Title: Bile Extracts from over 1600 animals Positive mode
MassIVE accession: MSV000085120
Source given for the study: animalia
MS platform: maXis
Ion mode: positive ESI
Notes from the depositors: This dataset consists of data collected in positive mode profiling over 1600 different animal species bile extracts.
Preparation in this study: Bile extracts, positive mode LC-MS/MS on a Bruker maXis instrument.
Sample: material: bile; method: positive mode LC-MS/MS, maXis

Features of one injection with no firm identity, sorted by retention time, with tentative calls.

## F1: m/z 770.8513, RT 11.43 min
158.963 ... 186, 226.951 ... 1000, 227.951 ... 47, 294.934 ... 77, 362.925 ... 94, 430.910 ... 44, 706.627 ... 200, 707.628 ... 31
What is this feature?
Likely salt cluster ion: C11H7O18F6Na10+.

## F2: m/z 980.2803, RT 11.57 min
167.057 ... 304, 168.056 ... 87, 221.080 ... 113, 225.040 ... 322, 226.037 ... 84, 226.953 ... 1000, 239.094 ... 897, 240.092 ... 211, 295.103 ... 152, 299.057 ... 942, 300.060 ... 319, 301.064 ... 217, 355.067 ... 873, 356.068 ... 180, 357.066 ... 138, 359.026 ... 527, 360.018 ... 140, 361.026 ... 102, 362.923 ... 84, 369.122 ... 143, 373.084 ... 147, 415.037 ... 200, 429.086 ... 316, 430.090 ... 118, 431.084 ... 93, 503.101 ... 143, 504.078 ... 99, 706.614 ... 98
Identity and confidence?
Likely siloxane background ion. A better scan would help confirm this.

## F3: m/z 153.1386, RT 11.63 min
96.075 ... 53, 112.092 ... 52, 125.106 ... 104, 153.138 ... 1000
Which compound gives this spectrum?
Composition C9H17N2+; not identified further.

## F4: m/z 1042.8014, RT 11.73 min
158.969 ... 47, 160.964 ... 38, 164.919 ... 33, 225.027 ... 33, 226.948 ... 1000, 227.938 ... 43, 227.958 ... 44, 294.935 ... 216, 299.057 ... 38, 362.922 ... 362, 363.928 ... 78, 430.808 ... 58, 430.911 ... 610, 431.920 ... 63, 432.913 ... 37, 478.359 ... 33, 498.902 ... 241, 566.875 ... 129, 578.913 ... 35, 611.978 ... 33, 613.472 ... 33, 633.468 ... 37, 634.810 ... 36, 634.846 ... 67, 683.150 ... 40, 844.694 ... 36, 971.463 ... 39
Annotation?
Likely salt cluster ion: C15H13O28F3Na15+.

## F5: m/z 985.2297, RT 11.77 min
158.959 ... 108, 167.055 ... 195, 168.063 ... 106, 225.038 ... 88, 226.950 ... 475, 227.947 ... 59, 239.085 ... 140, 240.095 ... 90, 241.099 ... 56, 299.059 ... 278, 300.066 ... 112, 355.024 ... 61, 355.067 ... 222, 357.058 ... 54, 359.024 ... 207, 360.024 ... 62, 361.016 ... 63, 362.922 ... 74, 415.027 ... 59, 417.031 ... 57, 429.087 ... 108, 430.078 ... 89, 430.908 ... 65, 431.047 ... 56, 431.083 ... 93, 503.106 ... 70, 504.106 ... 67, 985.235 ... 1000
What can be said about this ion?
Likely siloxane background ion. A better scan would help confirm this.

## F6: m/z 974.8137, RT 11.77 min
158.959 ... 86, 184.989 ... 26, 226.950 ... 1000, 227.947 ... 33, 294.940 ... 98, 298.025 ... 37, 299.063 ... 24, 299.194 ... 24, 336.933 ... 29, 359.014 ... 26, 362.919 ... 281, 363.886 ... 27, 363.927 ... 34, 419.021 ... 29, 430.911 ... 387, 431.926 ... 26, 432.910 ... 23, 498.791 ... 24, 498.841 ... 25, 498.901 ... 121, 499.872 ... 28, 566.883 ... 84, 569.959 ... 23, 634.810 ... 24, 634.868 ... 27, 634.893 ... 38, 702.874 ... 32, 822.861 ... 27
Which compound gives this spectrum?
Likely salt cluster ion: C14H14O28Na15+.

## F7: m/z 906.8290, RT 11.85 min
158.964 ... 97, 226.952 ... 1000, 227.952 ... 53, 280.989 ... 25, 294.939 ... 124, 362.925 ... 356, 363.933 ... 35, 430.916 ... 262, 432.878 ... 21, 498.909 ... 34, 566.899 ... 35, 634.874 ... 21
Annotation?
Likely salt cluster ion: C13H13O26Na14+.

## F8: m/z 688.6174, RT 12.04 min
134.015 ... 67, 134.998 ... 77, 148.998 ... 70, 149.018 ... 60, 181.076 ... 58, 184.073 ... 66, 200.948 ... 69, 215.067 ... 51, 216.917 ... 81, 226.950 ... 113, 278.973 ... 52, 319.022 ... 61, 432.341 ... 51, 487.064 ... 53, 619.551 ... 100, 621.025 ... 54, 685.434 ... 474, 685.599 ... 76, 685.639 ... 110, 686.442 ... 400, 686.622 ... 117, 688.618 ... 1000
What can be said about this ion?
Tentative composition C42H83NNaO4+. Another ion of the same compound would help confirm this.

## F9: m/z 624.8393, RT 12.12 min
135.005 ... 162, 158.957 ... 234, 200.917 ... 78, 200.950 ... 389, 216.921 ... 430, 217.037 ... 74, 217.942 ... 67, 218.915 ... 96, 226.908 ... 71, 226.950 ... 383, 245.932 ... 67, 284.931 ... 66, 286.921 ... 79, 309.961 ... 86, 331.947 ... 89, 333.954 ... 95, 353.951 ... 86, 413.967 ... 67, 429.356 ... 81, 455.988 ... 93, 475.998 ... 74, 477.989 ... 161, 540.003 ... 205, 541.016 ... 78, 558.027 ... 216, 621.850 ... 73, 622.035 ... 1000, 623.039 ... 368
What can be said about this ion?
Likely inorganic or metal-containing ion. A better scan would help confirm this.

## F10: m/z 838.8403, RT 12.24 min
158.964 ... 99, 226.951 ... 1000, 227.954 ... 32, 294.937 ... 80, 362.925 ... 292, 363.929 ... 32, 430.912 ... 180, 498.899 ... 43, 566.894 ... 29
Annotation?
Likely salt cluster ion: C12H8O20F6Na11+.

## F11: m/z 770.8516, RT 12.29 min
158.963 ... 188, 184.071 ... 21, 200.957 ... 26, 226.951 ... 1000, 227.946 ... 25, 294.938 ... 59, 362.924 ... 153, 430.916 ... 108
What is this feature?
Likely salt cluster ion: C11H7O18F6Na10+.
